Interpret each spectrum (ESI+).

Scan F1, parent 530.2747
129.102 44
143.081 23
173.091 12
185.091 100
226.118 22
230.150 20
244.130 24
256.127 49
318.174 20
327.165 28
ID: By mass alone: 129.102 C6H13N2O+. No confident formula. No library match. Observed at 2.7 min.

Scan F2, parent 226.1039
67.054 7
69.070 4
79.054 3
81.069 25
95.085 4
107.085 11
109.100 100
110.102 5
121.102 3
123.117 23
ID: Tentative composition C9H17NNaO4+. Another ion of the same compound would help confirm this. Estimated probability 0.57. Observed at 3.0 min.
Assigned peaks: 123.117 C9H15+ loss of H2NNaO4 | 109.100 C8H13+ loss of CH4NNaO4 | 107.085 C8H11+ loss of CH6NNaO4 | 95.085 C7H11+ loss of C2H6NNaO4 | 81.069 C6H9+ loss of C3H8NNaO4 | 69.070 C5H9+ loss of C4H8NNaO4 | 67.054 C5H7+ loss of C4H10NNaO4

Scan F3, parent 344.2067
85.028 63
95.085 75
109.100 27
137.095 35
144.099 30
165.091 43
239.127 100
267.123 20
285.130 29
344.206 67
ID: Probably CAR 10:2;O2, C17H29NO6, as [M+H]+. Estimated probability 0.84. Observed at 3.3 min.
Assigned peaks: 344.206 C17H30NO6+ precursor | 285.130 C14H21O6+ loss of C3H9N | 239.127 C13H19O4+ loss of C4H11NO2 | 165.091 C10H13O2+ loss of C7H17NO4 | 137.095 C9H13O+ | 109.100 C8H13+ | 95.085 C7H11+ | 85.028 C4H5O2+

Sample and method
Source: Mus musculus
Mass spectrometer: impact
Sample: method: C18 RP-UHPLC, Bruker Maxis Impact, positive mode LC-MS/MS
